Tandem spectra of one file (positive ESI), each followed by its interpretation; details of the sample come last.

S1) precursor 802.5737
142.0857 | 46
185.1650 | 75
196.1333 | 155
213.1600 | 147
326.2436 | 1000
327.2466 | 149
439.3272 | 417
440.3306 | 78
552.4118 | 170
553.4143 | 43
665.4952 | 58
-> Tentative composition C43H76N7O7+. Class: Carboxylic acids and derivatives. (p = 0.70). RT 455 s.
Peak formulas, by exact mass: m/z 196.1333 C11H18NO2+; m/z 185.1650 C10H21N2O+; m/z 142.0857 C7H12NO2+

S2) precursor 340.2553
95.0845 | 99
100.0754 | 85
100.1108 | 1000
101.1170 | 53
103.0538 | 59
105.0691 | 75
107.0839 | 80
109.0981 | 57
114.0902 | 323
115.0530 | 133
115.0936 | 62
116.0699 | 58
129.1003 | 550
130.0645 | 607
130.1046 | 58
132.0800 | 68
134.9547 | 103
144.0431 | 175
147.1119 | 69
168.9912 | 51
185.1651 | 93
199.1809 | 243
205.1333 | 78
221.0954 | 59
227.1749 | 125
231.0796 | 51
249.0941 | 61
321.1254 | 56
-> Fragments with one fitting formula: 116.0699 C5H10NO2+, 100.1108 C6H14N+. Formula candidates: C18H34N3O3+ 0.18. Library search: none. RT 459 s.

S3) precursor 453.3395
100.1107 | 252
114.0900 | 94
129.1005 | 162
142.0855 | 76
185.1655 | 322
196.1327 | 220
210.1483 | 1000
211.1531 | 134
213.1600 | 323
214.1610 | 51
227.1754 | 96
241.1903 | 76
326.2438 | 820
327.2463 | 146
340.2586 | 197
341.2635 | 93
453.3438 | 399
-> Tentative composition C24H45N4O4+. (p = 0.55). RT 459 s.
Peak formulas, by exact mass: m/z 453.3438 C24H45N4O4+ precursor; m/z 241.1903 C13H25N2O2+; m/z 213.1600 C11H21N2O2+; m/z 210.1483 C12H20NO2+; m/z 196.1327 C11H18NO2+; m/z 185.1655 C10H21N2O+; m/z 142.0855 C7H12NO2+; m/z 114.0900 C6H12NO+; m/z 100.1107 C6H14N+

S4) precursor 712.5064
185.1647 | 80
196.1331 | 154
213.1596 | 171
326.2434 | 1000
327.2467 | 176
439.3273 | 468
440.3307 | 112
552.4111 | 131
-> Tentatively Rhabdopeptide J, CNC(C(=O)NC(C(=O)N(C)C(C(=O)N(C)C(C(=O)N(C)C(C(=O)NCCc1c[nH]c2ccccc12)C(C)C)C(C)C)C(C)C)C(C)C)C(C)C or a related isomer (C39H65N7O5, [M+H]+). (p = 0.51). RT 463 s.
Ranked candidates for C39H65N7O5 [M+H]+: 0.37 Rhabdopeptide J, CNC(C(=O)NC(C(=O)N(C)C(C(=O)N(C)C(C(=O)N(C)C(C(=O)NCCc1c[nH]c2ccccc12)C(C)C)C(C)C)C(C)C)C(C)C)C(C)C; 0.03 CC(C)C(N)C(=O)N(C)C(C(=O)N(C)C(C(=O)N(C)C(C(=O)N(C)C(C(=O)NCCc1c[nH]c2ccccc12)C(C)C)C(C)C)C(C)C)C(C)C (in silico); 0.60 none of these
Peak formulas, by exact mass: m/z 213.1596 C11H21N2O2+; m/z 196.1331 C11H18NO2+; m/z 185.1647 C10H21N2O+

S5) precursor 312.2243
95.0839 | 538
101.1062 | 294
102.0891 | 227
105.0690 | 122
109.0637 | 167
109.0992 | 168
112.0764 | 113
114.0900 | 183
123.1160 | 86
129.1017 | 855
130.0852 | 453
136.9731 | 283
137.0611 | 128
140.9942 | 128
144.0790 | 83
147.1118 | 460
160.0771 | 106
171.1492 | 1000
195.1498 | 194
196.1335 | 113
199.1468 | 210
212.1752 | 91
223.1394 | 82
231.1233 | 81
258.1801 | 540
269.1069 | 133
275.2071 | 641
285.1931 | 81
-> Fragments with one fitting formula: 101.1062 C5H13N2+. No formula scored well. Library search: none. RT 465 s.

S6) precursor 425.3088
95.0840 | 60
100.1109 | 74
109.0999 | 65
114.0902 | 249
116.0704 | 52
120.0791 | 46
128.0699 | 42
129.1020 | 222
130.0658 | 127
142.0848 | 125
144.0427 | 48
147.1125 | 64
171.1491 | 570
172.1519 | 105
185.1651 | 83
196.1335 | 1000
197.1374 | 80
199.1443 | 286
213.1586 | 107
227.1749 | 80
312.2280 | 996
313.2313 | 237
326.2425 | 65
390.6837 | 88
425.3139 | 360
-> Fragments with one fitting formula: 116.0704 C5H10NO2+, 100.1109 C6H14N+. Formula candidates: C22H41N4O4+ 0.09. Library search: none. RT 466 s.

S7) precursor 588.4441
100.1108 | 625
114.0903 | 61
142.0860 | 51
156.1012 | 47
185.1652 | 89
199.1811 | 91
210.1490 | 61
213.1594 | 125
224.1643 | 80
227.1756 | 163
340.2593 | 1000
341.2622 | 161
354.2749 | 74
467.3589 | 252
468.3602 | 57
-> Tentatively CNC(C(=O)N(C)C(C(=O)N(C)C(C(=O)N(C)C(CC(C)C)C(=O)NCCc1ccccc1)C(C)C)C(C)C)C(C)C or a related isomer (C33H57N5O4, [M+H]+). Class: Carboxylic acids and derivatives. (p = 0.51). RT 473 s.
Peak formulas, by exact mass: m/z 224.1643 C13H22NO2+; m/z 213.1594 C11H21N2O2+; m/z 210.1490 C12H20NO2+; m/z 199.1811 C11H23N2O+; m/z 185.1652 C10H21N2O+; m/z 156.1012 C8H14NO2+; m/z 142.0860 C7H12NO2+; m/z 114.0903 C6H12NO+; m/z 100.1108 C6H14N+

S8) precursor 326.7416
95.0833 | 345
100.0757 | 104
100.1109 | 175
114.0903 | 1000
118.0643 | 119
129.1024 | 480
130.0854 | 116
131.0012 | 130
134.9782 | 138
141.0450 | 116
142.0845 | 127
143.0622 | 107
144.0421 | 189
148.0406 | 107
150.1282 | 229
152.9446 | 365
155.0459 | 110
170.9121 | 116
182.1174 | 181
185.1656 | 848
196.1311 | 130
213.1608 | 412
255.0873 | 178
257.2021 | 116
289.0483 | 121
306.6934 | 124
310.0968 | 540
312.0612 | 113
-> Fragments with one fitting formula: 100.1109 C6H14N+. No formula scored well. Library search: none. RT 484 s.

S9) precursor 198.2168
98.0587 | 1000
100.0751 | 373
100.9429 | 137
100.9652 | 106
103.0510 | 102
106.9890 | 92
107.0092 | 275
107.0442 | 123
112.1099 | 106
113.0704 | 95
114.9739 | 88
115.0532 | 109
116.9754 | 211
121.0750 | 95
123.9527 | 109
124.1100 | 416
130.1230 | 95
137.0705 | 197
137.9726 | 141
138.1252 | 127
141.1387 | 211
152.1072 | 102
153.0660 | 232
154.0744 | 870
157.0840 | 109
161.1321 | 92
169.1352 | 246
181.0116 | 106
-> No formula scored well. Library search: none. RT 484 s.

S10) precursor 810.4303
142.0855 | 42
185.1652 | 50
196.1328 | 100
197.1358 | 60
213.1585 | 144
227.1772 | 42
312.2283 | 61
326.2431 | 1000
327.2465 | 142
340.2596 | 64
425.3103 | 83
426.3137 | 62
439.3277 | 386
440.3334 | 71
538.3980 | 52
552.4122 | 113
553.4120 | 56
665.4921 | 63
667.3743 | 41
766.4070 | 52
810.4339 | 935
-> Tentative composition C39H61N7NaO10+. This ion alone may not settle the call. (p = 0.71). RT 485 s.
Peak formulas, by exact mass: m/z 810.4339 C39H61N7NaO10+ precursor; m/z 196.1328 C11H18NO2+; m/z 185.1652 C10H21N2O+; m/z 142.0855 C7H12NO2+

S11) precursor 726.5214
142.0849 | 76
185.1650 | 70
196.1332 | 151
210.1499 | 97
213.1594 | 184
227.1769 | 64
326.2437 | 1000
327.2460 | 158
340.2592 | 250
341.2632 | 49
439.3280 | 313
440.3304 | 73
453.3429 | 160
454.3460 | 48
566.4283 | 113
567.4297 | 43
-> C40H68N7O5+; most likely C40H67N7O5 as [M+H]+. No structure assigned. (p = 0.74). RT 485 s.
Peak formulas, by exact mass: m/z 227.1769 C17H23+; m/z 213.1594 C11H21N2O2+; m/z 210.1499 C12H20NO2+; m/z 196.1332 C11H18NO2+; m/z 185.1650 C10H21N2O+; m/z 142.0849 C7H12NO2+

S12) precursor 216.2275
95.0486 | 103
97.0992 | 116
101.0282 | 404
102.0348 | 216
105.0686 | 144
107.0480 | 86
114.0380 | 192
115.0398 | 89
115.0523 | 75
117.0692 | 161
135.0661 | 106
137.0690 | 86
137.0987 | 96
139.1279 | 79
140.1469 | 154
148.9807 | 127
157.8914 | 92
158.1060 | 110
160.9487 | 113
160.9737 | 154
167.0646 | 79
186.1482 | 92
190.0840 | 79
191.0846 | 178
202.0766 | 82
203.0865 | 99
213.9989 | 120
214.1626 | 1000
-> No formula scored well. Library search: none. RT 486 s.

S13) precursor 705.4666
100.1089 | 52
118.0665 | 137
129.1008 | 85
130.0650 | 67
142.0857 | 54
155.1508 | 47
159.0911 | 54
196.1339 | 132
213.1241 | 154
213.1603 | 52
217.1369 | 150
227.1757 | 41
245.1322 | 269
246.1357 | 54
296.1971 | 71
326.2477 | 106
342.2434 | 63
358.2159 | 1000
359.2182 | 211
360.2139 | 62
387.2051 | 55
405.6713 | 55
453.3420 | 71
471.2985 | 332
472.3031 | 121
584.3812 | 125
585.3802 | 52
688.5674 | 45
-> C37H65N6O5S+; most likely C37H64N6O5S as [M+H]+. No structure assigned. Class: Carboxylic acids and derivatives. (p = 0.89). RT 486 s.
Peak formulas, by exact mass: m/z 196.1339 C11H18NO2+; m/z 159.0911 C10H11N2+; m/z 142.0857 C7H12NO2+; m/z 130.0650 C9H8N+; m/z 118.0665 C5H12NS+

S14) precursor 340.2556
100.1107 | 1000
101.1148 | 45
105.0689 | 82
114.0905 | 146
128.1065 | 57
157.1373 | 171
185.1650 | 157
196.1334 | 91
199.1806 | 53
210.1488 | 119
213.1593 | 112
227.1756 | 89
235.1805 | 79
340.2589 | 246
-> Fragments with one fitting formula: 100.1107 C6H14N+. Formula candidates: C18H34N3O3+ 0.23. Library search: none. RT 488 s.

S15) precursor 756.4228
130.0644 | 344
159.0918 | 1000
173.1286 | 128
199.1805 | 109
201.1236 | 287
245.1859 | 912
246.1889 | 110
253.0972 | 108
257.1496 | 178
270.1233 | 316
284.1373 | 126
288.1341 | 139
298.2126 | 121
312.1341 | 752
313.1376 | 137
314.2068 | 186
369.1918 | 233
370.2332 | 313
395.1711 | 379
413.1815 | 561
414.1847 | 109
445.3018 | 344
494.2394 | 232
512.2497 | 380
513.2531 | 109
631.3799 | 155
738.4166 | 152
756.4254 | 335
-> Tentatively CCC(C)C1NC(=O)C(C(C)C)NC(=O)C(C(C)O)NC(=O)C(Cc2c[nH]c3ccccc23)NC(=O)C(NC(C)=O)C(C)OC(=O)C(CC(C)C)NC1=O or a related isomer (C38H57N7O9, [M+H]+). (p = 0.52). RT 489 s.
Ranked candidates for C38H57N7O9 [M+H]+: 0.38 CCC(C)C1NC(=O)C(C(C)C)NC(=O)C(C(C)O)NC(=O)C(Cc2c[nH]c3ccccc23)NC(=O)C(NC(C)=O)C(C)OC(=O)C(CC(C)C)NC1=O; 0.62 none of these
Peak formulas, by exact mass: m/z 756.4254 C38H58N7O9+ precursor; m/z 738.4166 C38H56N7O8+ loss of H2O; m/z 512.2497 C26H34N5O6+; m/z 284.1373 C16H18N3O2+; m/z 201.1236 C9H17N2O3+; m/z 199.1805 C11H23N2O+; m/z 173.1286 C8H17N2O2+; m/z 159.0918 C10H11N2+; m/z 130.0644 C9H8N+

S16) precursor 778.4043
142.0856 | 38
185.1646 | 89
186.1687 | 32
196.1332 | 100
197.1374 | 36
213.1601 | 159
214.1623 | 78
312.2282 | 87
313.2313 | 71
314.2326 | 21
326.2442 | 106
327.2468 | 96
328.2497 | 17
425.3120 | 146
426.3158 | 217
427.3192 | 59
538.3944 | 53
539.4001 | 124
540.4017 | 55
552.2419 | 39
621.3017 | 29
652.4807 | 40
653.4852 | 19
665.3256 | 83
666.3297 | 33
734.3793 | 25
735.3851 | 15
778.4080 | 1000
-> Tentatively CCC(C)C1NC(=O)C(C(C)C)NC(=O)C(C(C)O)NC(=O)C(Cc2c[nH]c3ccccc23)NC(=O)C(NC(C)=O)C(C)OC(=O)C(CC(C)C)NC1=O or a related isomer (C38H57N7O9, [M+Na]+). This ion alone may not settle the call. (p = 0.51). RT 491 s.
Peak formulas, by exact mass: m/z 778.4080 C38H57N7NaO9+ precursor; m/z 196.1332 C11H18NO2+; m/z 185.1646 C10H21N2O+; m/z 142.0856 C7H12NO2+

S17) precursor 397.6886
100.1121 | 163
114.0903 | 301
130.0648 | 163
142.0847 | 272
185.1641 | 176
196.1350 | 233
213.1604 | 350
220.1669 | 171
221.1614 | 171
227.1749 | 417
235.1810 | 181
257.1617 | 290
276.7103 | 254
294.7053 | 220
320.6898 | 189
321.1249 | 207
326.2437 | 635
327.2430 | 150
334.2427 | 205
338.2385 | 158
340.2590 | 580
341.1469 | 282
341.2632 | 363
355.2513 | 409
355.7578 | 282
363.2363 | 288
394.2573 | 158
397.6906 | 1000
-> Fragments with one fitting formula: 130.0648 C9H8N+, 100.1121 C6H14N+. Possible markers: 130.0648 (indole methylene). No formula scored well. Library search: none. RT 492 s.

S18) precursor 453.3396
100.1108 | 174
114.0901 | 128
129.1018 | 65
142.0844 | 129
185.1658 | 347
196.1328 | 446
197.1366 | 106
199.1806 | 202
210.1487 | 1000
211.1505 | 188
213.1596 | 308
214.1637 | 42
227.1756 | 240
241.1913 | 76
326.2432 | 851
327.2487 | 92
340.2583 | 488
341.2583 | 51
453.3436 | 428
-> Tentative composition C24H45N4O4+. (p = 0.55). RT 494 s.
Peak formulas, by exact mass: m/z 453.3436 C24H45N4O4+ precursor; m/z 341.2583 C22H33N2O+ loss of C2H12N2O3; m/z 213.1596 C11H21N2O2+; m/z 210.1487 C12H20NO2+; m/z 199.1806 C11H23N2O+; m/z 196.1328 C11H18NO2+; m/z 185.1658 C10H21N2O+; m/z 142.0844 C7H12NO2+; m/z 114.0901 C6H12NO+; m/z 100.1108 C6H14N+

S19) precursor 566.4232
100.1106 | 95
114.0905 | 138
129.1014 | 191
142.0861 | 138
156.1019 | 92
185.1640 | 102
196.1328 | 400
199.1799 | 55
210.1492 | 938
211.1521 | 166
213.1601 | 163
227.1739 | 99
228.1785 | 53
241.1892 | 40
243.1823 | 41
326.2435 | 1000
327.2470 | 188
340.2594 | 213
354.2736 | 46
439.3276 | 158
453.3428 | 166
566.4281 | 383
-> Tentative composition C30H56N5O5+. (p = 0.61). RT 495 s.
Peak formulas, by exact mass: m/z 566.4281 C30H56N5O5+ precursor; m/z 354.2736 C19H36N3O3+; m/z 340.2594 C18H34N3O3+; m/z 326.2435 C17H32N3O3+; m/z 241.1892 C13H25N2O2+; m/z 228.1785 C10H22N5O+; m/z 227.1739 C12H23N2O2+; m/z 210.1492 C12H20NO2+; m/z 199.1799 C11H23N2O+; m/z 196.1328 C11H18NO2+; m/z 185.1640 C10H21N2O+; m/z 156.1019 C8H14NO2+; m/z 142.0861 C7H12NO2+; m/z 114.0905 C6H12NO+; m/z 100.1106 C6H14N+

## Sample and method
Source: Photorhabdus or Xenorhabdus
MS platform: impact
Study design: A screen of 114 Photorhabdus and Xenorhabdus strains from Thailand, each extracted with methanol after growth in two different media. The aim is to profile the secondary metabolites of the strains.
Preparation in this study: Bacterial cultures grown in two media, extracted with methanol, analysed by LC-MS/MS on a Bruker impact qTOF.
Material: bacterial culture extract
Extract: methanol
Method: Bruker impact qTOF LC-MS/MS
Study: PhotoXeno Thai screen
Tags: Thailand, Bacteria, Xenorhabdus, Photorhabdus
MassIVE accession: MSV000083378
